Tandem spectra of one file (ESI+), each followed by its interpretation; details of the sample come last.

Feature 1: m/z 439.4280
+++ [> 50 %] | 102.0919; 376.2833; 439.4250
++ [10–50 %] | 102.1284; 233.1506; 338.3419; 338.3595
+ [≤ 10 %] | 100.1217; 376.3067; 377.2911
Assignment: Low-mass fragments fit 102.1284 C6H16N+, 102.0919 C5H12NO+. Formula: undetermined. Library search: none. Elutes at 4.5 min.

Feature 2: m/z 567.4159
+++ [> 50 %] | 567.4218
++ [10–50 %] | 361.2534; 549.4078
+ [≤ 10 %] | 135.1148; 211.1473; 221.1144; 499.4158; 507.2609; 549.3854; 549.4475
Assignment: Formula: undetermined. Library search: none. Elutes at 4.6 min.

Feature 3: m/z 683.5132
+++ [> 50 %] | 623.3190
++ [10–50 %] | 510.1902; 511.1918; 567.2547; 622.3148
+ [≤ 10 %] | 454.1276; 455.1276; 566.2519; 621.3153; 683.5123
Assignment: Ion formula probably C36H73N2NaO6P+. Some main peaks are unassigned, so the spectrum may be mixed. Elutes at 4.7 min.

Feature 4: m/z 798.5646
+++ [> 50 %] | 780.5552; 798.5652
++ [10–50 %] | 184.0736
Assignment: Likely formula C44H80NO9P ([M+H]+, ion C44H81NO9P+). Likely class: Glycerophospholipids. Estimated probability 0.89. Elutes at 4.8 min.
Peak formulas, by exact mass: 798.5652 C44H81NO9P+ precursor | 780.5552 C44H79NO8P+ | 184.0736 C5H15NO4P+

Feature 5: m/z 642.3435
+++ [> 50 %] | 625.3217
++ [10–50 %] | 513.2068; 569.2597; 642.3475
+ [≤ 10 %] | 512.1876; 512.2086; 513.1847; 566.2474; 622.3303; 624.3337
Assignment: Formula: undetermined. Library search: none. Elutes at 4.8 min.

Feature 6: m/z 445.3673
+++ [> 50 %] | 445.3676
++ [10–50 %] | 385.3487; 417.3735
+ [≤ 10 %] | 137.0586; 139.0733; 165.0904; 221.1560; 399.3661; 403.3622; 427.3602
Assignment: The ion is C29H49O3+. A better scan would help confirm this. Elutes at 4.9 min.

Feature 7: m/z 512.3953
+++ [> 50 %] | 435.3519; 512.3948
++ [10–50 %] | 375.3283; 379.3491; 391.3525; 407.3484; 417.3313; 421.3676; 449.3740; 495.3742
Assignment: Formula: undetermined. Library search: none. Elutes at 4.9 min.

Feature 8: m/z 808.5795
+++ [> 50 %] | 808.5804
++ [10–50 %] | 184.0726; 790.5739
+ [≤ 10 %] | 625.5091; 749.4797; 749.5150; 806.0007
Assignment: Ion formula probably C46H81NO8P+. The selected precursor is its M+2 isotope peak. Elutes at 4.9 min.

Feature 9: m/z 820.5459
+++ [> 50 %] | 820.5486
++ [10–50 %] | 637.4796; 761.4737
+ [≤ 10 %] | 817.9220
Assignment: Ion formula probably C44H80NNaO9P+. Likely class: Glycerophospholipids. Estimated probability 0.75. Elutes at 4.9 min.
Peak formulas, by exact mass: 820.5486 C44H80NNaO9P+ precursor | 761.4737 C41H71NaO9P+

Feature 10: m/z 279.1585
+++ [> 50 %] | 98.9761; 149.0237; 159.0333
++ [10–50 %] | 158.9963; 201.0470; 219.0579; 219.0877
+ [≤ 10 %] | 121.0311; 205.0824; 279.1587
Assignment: Reads as calcium adduct ion (CaC10H27N2O4+). Estimated probability 0.73. Elutes at 5.0 min.

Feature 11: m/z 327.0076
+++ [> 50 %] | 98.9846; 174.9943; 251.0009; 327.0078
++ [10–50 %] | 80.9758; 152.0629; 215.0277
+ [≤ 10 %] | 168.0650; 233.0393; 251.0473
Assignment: Likely formula C9H18Cl3O4P ([M+H]+, ion C9H19Cl3O4P+). Elutes at 5.0 min.

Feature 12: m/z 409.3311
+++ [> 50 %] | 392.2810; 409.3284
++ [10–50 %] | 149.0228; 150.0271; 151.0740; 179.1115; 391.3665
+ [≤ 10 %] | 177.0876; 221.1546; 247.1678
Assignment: Formula: undetermined. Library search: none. Elutes at 5.0 min.

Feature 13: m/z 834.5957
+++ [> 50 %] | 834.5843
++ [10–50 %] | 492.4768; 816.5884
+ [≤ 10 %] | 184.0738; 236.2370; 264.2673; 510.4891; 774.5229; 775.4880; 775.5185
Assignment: The ion is C44H84NO13+. Elutes at 5.1 min.

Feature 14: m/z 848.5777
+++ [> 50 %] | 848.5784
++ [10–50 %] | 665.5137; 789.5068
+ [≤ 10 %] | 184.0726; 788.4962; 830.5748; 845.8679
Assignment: Likely the lipid PC 38:4;O (C46H84NO9P, [M+Na]+). Estimated probability 0.86. Elutes at 5.1 min.
Peak formulas, by exact mass: 848.5784 C46H84NNaO9P+ precursor | 789.5068 C43H75NaO9P+

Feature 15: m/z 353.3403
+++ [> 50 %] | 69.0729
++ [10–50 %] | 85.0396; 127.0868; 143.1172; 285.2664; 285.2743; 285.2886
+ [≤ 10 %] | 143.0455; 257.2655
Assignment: Low-mass fragments fit 127.0868 C6H11N2O+, 85.0396 C3H5N2O+. Formula: undetermined. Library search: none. Elutes at 5.1 min.

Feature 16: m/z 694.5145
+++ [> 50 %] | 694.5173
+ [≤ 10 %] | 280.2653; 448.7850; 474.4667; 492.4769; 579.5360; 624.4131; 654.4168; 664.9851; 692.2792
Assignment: Formula: undetermined. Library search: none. Elutes at 5.1 min.

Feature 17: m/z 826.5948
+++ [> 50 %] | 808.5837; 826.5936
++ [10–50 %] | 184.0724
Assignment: Likely formula C46H84NO9P ([M+H]+, ion C46H85NO9P+). Likely class: Glycerophospholipids. Estimated probability 0.84. Elutes at 5.3 min.
Peak formulas, by exact mass: 826.5936 C46H85NO9P+ precursor | 808.5837 C46H83NO8P+ | 184.0724 C5H15NO4P+

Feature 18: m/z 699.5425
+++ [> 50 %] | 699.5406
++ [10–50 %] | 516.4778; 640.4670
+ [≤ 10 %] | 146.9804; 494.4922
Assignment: Likely formula C37H77N2O6P ([M+Na]+, ion C37H77N2NaO6P+). Estimated probability 0.96. Elutes at 5.4 min.
Peak formulas, by exact mass: 699.5406 C37H77N2NaO6P+ precursor | 640.4670 C34H68NNaO6P+

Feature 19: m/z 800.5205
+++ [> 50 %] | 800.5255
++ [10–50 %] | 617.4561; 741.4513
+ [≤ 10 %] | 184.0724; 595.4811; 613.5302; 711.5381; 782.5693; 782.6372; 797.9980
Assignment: Ion formula probably C44H76NNaO8P+. Likely class: Glycerophospholipids. Estimated probability 0.77. Elutes at 5.5 min.

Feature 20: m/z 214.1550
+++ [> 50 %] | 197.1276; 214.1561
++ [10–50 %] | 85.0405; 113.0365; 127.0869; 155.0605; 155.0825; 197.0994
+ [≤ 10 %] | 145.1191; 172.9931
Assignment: Ion formula probably C10H20N3O2+. This spectrum alone may not be enough to confirm it. Estimated probability 0.65. Elutes at 5.5 min.
Peak formulas, by exact mass: 214.1561 C10H20N3O2+ precursor | 197.1276 C10H17N2O2+ | 155.0825 C7H11N2O2+ | 127.0869 C6H11N2O+ | 85.0405 C3H5N2O+

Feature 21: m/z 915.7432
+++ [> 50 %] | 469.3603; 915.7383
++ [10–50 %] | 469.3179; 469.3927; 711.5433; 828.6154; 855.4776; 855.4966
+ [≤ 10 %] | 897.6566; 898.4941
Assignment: Ion formula probably C58H100NaO6+. A better scan would help confirm this. Elutes at 5.5 min.

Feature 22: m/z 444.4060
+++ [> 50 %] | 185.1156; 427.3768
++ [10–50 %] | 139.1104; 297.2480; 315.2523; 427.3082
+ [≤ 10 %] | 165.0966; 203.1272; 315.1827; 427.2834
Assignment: The ion is C26H54NO4+. Another ion of the same compound would help confirm this. Elutes at 5.6 min.

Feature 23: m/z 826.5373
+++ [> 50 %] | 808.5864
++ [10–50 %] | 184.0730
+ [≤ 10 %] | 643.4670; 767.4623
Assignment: The ion is C46H78NNaO8P+. A better scan would help confirm this. Elutes at 5.6 min.

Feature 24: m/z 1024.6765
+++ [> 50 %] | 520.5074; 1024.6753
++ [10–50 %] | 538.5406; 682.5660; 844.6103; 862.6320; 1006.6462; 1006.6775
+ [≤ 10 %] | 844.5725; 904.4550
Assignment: Ion formula probably C52H98NO18+. Elutes at 5.7 min.

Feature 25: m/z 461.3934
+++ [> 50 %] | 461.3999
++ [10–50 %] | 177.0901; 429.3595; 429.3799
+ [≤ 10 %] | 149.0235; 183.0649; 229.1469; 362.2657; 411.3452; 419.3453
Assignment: Neutral losses: C3H6 to 419.3453. Formula: undetermined. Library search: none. Elutes at 5.7 min.

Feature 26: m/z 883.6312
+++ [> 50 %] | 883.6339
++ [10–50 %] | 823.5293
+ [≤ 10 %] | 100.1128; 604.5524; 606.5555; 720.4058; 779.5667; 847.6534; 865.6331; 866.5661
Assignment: Neutral losses: HCl to 847.6534. Low-mass fragments fit 100.1128 C6H14N+. Formula: undetermined. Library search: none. Elutes at 5.7 min.

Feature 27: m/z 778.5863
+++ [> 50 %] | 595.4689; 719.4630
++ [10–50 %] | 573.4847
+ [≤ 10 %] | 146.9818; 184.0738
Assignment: The ion is C42H82N3NaO6P+. Another ion of the same compound would help confirm this. Elutes at 5.7 min.

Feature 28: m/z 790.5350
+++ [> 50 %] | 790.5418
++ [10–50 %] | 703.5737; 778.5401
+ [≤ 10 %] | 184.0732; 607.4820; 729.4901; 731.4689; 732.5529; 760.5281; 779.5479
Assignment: Ion formula probably C45H77NO8P+. A better scan would help confirm this. Elutes at 5.8 min.

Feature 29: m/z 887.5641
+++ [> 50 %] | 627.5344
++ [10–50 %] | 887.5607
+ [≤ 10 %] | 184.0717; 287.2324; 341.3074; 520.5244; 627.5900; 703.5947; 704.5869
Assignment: A weak lead: PI 38:4, C47H83O13P, [M+H]+. Estimated probability 0.59. Elutes at 5.8 min.
Peak formulas, by exact mass: 887.5607 C47H84O13P+ precursor | 627.5344 C41H71O4+

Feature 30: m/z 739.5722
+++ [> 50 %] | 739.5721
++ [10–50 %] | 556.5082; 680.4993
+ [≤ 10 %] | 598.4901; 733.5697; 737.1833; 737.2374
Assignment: Likely formula C40H81N2O6P ([M+Na]+, ion C40H81N2NaO6P+). Likely class: Sphingolipids. Estimated probability 0.88. Elutes at 6.1 min.
Peak formulas, by exact mass: 739.5721 C40H81N2NaO6P+ precursor | 680.4993 C37H72NNaO6P+

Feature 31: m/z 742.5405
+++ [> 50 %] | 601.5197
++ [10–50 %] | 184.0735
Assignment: Ion formula probably C41H77NO8P+. Likely class: Glycerophospholipids. Estimated probability 0.80. Elutes at 6.5 min.
Peak formulas, by exact mass: 601.5197 C39H69O4+ | 184.0735 C5H15NO4P+

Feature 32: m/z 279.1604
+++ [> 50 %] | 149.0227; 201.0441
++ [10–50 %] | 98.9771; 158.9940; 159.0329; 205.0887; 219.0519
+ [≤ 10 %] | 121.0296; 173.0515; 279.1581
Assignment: Reads as calcium adduct ion (CaC10H27N2O4+). Estimated probability 0.73. Elutes at 6.7 min.

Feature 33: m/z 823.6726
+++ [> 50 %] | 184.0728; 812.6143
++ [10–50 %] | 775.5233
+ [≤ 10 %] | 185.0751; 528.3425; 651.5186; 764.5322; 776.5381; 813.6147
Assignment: Likely the lipid SM 43:4;O2 (C48H91N2O6P, [M+H]+). Elutes at 7.1 min.

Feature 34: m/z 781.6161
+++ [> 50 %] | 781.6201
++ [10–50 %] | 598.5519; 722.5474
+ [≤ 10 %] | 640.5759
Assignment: Likely formula C43H87N2O6P ([M+Na]+, ion C43H87N2NaO6P+). Likely class: Sphingolipids. Estimated probability 0.95. Elutes at 7.2 min.
Peak formulas, by exact mass: 781.6201 C43H87N2NaO6P+ precursor | 722.5474 C40H78NNaO6P+ | 598.5519 C38H73NNaO2+

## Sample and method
Study organism: Homo sapiens
Study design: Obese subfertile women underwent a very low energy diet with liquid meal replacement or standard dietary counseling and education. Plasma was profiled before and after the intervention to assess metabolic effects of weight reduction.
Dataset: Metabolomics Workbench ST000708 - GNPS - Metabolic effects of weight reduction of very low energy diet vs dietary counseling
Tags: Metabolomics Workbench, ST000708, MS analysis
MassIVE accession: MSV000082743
